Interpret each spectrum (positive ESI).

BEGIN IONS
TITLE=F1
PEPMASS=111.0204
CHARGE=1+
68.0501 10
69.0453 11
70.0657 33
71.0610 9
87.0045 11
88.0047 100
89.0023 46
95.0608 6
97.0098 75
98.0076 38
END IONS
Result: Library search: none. No formula scored well. RT 7.3 min.

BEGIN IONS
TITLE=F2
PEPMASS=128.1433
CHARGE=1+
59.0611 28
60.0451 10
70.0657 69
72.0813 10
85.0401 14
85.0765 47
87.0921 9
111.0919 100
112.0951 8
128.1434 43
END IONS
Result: Likely formula C8H17N ([M+H]+, ion C8H18N+). Much of the strong signal is not assigned to this ion. RT 7.3 min.

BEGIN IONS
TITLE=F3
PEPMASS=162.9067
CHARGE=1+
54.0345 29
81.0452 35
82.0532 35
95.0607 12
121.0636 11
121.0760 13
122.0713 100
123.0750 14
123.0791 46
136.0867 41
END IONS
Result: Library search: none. No formula scored well. RT 7.3 min.

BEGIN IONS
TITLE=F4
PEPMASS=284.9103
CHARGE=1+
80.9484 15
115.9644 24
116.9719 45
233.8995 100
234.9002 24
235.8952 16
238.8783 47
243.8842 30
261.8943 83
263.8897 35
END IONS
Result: Likely inorganic or metal-containing ion. (p = 0.80). RT 7.3 min.

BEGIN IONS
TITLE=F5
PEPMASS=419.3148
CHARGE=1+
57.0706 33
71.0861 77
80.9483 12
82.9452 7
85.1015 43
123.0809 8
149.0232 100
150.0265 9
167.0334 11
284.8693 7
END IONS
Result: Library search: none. No formula scored well. By mass alone: 123.0809 C8H11O+, 85.1015 C6H13+, 71.0861 C5H11+. RT 7.3 min.

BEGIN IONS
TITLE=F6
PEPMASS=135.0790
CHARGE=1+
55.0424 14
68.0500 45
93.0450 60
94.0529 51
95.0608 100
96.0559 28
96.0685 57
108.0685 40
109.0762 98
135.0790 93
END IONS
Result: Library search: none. No formula scored well. Neutral losses: HCN to 108.0685. By mass alone: 96.0559 C4H6N3+, 95.0608 C5H7N2+, 93.0450 C5H5N2+. RT 7.4 min.

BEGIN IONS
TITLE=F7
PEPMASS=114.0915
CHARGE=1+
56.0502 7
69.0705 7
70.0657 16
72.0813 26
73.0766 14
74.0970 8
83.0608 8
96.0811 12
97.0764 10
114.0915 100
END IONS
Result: Likely formula C6H11NO ([M+H]+, ion C6H12NO+). (p = 0.75). RT 7.4 min.
Assigned peaks: 56.0502: C3H6N+ (C3H6O lost); 69.0705: C5H9+ (CH3NO lost); 70.0657: C4H8N+ (C2H4O lost); 72.0813: C4H10N+ (C2H2O lost); 96.0811: C6H10N+ (H2O lost); 114.0915: precursor

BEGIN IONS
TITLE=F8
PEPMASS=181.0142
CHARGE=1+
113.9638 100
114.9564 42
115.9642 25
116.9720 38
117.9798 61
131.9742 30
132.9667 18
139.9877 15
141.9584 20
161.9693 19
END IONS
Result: Likely inorganic or metal-containing ion. (p = 0.80). RT 7.4 min.

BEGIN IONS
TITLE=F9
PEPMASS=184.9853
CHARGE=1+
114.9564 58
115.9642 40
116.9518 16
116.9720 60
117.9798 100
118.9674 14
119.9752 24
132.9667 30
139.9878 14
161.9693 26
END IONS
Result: Likely inorganic or metal-containing ion. (p = 0.80). RT 7.4 min.

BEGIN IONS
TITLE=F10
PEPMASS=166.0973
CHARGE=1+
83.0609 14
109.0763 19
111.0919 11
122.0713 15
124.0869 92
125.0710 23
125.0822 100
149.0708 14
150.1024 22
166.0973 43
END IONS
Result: Likely formula C8H11N3O ([M+H]+, ion C8H12N3O+). A better scan would help confirm this. (p = 0.76). RT 7.5 min.
Assigned peaks: 83.0609: C4H7N2+ (C4H5NO lost); 109.0763: C6H9N2+ (C2H3NO lost); 111.0919: C6H11N2+ (C2HNO lost); 122.0713: C6H8N3+ (C2H4O lost); 124.0869: C6H10N3+ (C2H2O lost); 125.0710: C6H9N2O+ (C2H3N lost); 149.0708: C8H9N2O+ (NH3 lost); 166.0973: precursor

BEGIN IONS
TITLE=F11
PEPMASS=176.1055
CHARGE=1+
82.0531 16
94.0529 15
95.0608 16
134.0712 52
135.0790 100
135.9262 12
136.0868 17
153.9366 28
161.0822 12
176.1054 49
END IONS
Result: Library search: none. No formula scored well. By mass alone: 161.0822 C8H9N4+, 136.0868 C7H10N3+, 134.0712 C7H8N3+. RT 7.5 min.

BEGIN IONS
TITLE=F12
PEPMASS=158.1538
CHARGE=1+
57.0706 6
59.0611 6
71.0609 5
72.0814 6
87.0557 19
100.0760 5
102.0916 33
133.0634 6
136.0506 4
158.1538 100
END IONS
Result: Likely formula C9H19NO ([M+H]+, ion C9H20NO+). RT 7.5 min.

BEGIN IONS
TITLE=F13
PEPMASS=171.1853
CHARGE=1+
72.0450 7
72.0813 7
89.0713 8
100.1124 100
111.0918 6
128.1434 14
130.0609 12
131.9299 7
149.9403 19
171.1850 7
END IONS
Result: Likely formula C10H22N2 ([M+H]+, ion C10H23N2+). (p = 0.89). RT 7.5 min.
Assigned peaks: 72.0813: C4H10N+ (C6H13N lost); 100.1124: C6H14N+ (C4H9N lost); 128.1434: C8H18N+ (C2H5N lost); 171.1850: precursor

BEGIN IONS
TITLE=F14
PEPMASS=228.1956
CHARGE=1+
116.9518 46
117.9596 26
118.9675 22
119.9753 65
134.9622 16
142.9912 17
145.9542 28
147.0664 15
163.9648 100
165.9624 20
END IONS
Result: Ion formula probably C13H26NO2+. Much of the strong signal is not assigned to this ion. RT 7.5 min.

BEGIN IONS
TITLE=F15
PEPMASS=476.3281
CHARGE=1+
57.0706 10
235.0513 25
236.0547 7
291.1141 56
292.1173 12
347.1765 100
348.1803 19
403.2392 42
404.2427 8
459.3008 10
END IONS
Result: Tentatively bis(2,4-ditert-butylphenyl) hydrogen phosphite, CC(C)(C)c1ccc(OP(O)Oc2ccc(C(C)(C)C)cc2C(C)(C)C)c(C(C)(C)C)c1 (C28H43O3P, [M+NH4]+). Likely class: Benzene and substituted derivatives. (p = 0.58). RT 7.5 min.
Assigned peaks: 57.0706: C4H9+; 235.0513: C12H12O3P+; 291.1141: C16H20O3P+; 347.1765: C20H28O3P+; 403.2392: C24H36O3P+ (C4H11N lost); 459.3008: C28H44O3P+ (NH3 lost)
Candidates for C28H43O3P [M+NH4]+, with the chance of each: bis(2,4-ditert-butylphenyl) hydrogen phosphite, CC(C)(C)c1ccc(OP(O)Oc2ccc(C(C)(C)C)cc2C(C)(C)C)c(C(C)(C)C)c1 (58%); not listed (42%)

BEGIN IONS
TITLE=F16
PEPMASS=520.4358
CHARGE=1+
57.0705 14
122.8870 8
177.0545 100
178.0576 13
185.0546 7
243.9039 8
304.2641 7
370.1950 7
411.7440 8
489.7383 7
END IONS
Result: Ion formula probably C32H58NO4+. (p = 0.76). RT 7.5 min.
Assigned peaks: 57.0705: C4H9+; 177.0545: C10H9O3+; 304.2641: C20H34NO+
Candidates for C32H54O4 [M+NH4]+, with the chance of each: Docosyl trans-ferulate, CCCCCCCCCCCCCCCCCCCCCCOC(=O)C=Cc1ccc(O)c(OC)c1 (30%); 1-O-hexyl 2-O-octyl 3-decylbenzene-1,2-dicarboxylate, CCCCCCCCCCc1cccc(C(=O)OCCCCCC)c1C(=O)OCCCCCCCC (3%); not listed (67%)

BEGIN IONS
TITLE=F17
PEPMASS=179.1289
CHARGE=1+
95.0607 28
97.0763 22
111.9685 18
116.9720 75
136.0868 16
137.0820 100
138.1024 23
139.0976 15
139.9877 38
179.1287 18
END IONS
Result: Ion formula probably C9H15N4+. (p = 0.57). RT 7.5 min.
Assigned peaks: 95.0607: C5H7N2+ (C4H8N2 lost); 97.0763: C5H9N2+ (C4H6N2 lost); 136.0868: C7H10N3+ (C2H5N lost); 137.0820: C6H9N4+ (C3H6 lost); 138.1024: C7H12N3+ (C2H3N lost); 139.0976: C6H11N4+ (C3H4 lost); 179.1287: precursor

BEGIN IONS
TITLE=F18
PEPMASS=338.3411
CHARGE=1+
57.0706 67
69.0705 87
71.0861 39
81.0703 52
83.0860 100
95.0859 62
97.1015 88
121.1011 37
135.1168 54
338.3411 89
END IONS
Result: Likely formula C22H43NO ([M+H]+, ion C22H44NO+). Likely class: Fatty Acyls. (p = 0.94). RT 7.5 min.
Assigned peaks: 57.0706: C4H9+; 69.0705: C5H9+; 71.0861: C5H11+; 81.0703: C6H9+; 83.0860: C6H11+; 95.0859: C7H11+; 97.1015: C7H13+; 121.1011: C9H13+; 135.1168: C10H15+; 338.3411: precursor

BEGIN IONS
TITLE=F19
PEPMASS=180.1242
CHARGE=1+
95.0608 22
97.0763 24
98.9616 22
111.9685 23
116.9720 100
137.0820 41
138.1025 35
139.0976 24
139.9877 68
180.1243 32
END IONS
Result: Ion formula probably C8H14N5+. (p = 0.58). RT 7.5 min.
Assigned peaks: 95.0608: C5H7N2+ (C3H7N3 lost); 97.0763: C5H9N2+ (C3H5N3 lost); 137.0820: C6H9N4+ (C2H5N lost); 138.1025: C7H12N3+ (CH2N2 lost); 139.0976: C6H11N4+ (C2H3N lost); 180.1243: precursor

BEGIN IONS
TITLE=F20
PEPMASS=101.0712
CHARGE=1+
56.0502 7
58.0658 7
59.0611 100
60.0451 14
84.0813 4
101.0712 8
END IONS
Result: Likely formula C4H8N2O ([M+H]+, ion C4H9N2O+). (p = 0.81). RT 7.5 min.
Assigned peaks: 56.0502: C3H6N+ (CH3NO lost); 58.0658: C3H8N+ (HNCO lost); 59.0611: C2H7N2+ (C2H2O lost); 60.0451: C2H6NO+ (C2H3N lost); 101.0712: precursor

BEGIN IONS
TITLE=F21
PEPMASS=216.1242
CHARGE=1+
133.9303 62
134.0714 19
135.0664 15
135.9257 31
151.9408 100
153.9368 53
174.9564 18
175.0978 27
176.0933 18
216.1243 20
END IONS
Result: Ion formula probably C11H14N5+. A better scan would help confirm this. Much of the strong signal is not assigned to this ion. RT 7.6 min.

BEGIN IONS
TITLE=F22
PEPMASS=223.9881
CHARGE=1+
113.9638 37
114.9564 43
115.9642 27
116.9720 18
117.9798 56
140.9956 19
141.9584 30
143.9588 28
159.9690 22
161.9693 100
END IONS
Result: Likely inorganic or metal-containing ion. (p = 0.80). RT 7.6 min.

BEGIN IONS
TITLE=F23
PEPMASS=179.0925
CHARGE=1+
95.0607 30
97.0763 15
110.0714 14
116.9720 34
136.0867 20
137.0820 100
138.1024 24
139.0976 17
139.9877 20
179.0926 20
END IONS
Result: Likely formula C8H10N4O ([M+H]+, ion C8H11N4O+). (p = 0.84). RT 7.6 min.
Assigned peaks: 95.0607: C5H7N2+ (C3H4N2O lost); 97.0763: C5H9N2+ (C3H2N2O lost); 110.0714: C5H8N3+ (C3H3NO lost); 136.0867: C7H10N3+ (HNCO lost); 137.0820: C6H9N4+ (C2H2O lost); 179.0926: precursor

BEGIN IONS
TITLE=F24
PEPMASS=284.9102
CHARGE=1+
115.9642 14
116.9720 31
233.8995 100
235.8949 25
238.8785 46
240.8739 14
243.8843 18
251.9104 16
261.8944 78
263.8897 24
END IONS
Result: Likely inorganic or metal-containing ion. (p = 0.80). RT 7.7 min.

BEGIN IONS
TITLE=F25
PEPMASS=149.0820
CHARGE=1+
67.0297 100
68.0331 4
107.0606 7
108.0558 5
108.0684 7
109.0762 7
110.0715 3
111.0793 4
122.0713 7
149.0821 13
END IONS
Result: Likely formula C7H8N4 ([M+H]+, ion C7H9N4+). (p = 0.80). RT 7.7 min.
Assigned peaks: 67.0297: C3H3N2+ (C4H6N2 lost); 107.0606: C6H7N2+ (CH2N2 lost); 108.0558: C5H6N3+ (C2H3N lost); 109.0762: C6H9N2+ (CN2 lost); 122.0713: C6H8N3+ (HCN lost); 149.0821: precursor
Candidates for C7H8N4 [M+H]+, with the chance of each: (2,6-dimethylpyrimidin-4-yl)cyanamide, Cc1cc(NC#N)nc(C)n1 (23%); (4,6-Dimethylpyrimidin-2-yl)cyanamide, Cc1cc(C)nc(NC#N)n1 (14%); 5,7-dimethyl-[1,2,4]triazolo[1,5-a]pyrimidine, Cc1cc(C)n2ncnc2n1 (10%); not listed (53%)

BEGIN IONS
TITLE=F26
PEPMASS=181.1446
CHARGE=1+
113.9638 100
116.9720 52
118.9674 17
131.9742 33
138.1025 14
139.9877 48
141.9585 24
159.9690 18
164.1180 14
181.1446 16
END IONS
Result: Ion formula C9H17N4+; adduct and structure open. Another ion of the same compound would help confirm this. Much of the strong signal is not assigned to this ion. RT 7.7 min.

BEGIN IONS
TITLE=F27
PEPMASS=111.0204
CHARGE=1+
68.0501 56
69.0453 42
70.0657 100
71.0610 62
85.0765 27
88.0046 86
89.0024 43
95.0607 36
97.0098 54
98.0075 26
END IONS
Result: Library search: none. No formula scored well. RT 7.8 min.

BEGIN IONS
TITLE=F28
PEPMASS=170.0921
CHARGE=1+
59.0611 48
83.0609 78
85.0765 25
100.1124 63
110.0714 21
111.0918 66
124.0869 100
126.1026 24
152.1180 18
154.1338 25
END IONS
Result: Likely formula C7H11N3O2 ([M+H]+, ion C7H12N3O2+). (p = 0.80). RT 7.8 min.
Assigned peaks: 59.0611: C2H7N2+; 83.0609: C4H7N2+ (C3H5NO2 lost); 85.0765: C4H9N2+ (C3H3NO2 lost); 110.0714: C5H8N3+ (C2H4O2 lost); 111.0918: C6H11N2+ (CHNO2 lost); 124.0869: C6H10N3+ (CH2O2 lost); 126.1026: C6H12N3+ (CO2 lost)
Candidates, with the chance of each: 1-Methyl-L-histidine, Cn1cnc(CC(N)C(=O)O)c1 as [M+H]+ (6%); 3-methylhistidine, C[n+]1c[nH]cc1CC(N)C(=O)O as [M+H]+ (6%); 2-(1H-imidazol-5-ylmethylamino)propanoic acid, CC(NCc1cnc[nH]1)C(=O)O as [M+H]+ (4%); not listed (84%)

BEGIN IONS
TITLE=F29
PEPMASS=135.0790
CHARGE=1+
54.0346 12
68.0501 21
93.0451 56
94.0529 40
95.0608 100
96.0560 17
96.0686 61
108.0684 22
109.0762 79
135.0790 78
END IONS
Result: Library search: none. No formula scored well. Neutral losses: HCN to 108.0684. By mass alone: 96.0560 C4H6N3+, 95.0608 C5H7N2+, 93.0451 C5H5N2+. RT 7.8 min.

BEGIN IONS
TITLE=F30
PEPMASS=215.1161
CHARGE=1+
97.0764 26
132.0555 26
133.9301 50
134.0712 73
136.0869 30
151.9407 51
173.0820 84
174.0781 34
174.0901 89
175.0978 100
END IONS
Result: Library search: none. No formula scored well. By mass alone: 173.0820 C9H9N4+, 136.0869 C7H10N3+, 97.0764 C5H9N2+. RT 7.8 min.

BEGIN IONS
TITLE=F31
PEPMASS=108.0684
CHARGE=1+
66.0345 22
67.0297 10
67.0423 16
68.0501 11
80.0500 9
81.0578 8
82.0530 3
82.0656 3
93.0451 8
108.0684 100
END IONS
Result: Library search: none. No formula scored well. Neutral losses: HCN to 81.0578. By mass alone: 93.0451 C5H5N2+, 80.0500 C5H6N+. RT 7.8 min.

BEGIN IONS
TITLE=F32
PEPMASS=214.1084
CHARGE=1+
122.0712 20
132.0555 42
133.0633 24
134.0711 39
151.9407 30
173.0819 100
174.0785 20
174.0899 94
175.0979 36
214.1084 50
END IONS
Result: Ion formula C11H12N5+; adduct and structure open. A better scan would help confirm this. (p = 0.94). RT 7.8 min.
Assigned peaks: 122.0712: C6H8N3+ (C5H4N2 lost); 132.0555: C7H6N3+ (C4H6N2 lost); 133.0633: C7H7N3+•; 134.0711: C7H8N3+ (C4H4N2 lost); 173.0819: C9H9N4+ (C2H3N lost); 174.0899: C9H10N4+•; 175.0979: C9H11N4+ (C2HN lost); 214.1084: precursor

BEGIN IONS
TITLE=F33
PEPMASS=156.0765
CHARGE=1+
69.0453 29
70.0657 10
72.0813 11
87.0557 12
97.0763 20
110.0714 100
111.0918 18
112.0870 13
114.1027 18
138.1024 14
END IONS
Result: Tentatively histidine, NC(Cc1c[nH]cn1)C(=O)O (C6H9N3O2, [M+H]+). (p = 0.63). RT 7.9 min.
Assigned peaks: 69.0453: C3H5N2+ (C3H5NO2 lost); 70.0657: C4H8N+ (C2H2N2O2 lost); 72.0813: C4H10N+ (C2N2O2 lost); 87.0557: C3H7N2O+ (C3H3NO lost); 97.0763: C5H9N2+ (CHNO2 lost); 110.0714: C5H8N3+ (CH2O2 lost); 112.0870: C5H10N3+ (CO2 lost)
Candidates for C6H9N3O2 [M+H]+, with the chance of each: histidine, NC(Cc1c[nH]cn1)C(=O)O (63%); not listed (37%)

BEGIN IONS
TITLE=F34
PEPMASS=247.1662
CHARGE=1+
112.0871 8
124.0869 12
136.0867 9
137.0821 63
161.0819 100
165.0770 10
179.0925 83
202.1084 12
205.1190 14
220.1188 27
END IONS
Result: Ion formula probably C12H19N6+. Another ion of the same compound would help confirm this. (p = 0.86). RT 7.9 min.
Assigned peaks: 112.0871: C5H10N3+; 124.0869: C6H10N3+; 136.0867: C7H10N3+; 137.0821: C6H9N4+; 161.0819: C8H9N4+ (C4H10N2 lost); 202.1084: C10H12N5+ (C2H7N lost); 205.1190: C9H13N6+ (C3H6 lost)

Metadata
Organism or sample type: Homo sapiens
Mass spectrometer: Q Exactive
Study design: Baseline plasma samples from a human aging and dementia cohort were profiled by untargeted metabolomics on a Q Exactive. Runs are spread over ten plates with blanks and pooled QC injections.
Material: blood plasma
Study: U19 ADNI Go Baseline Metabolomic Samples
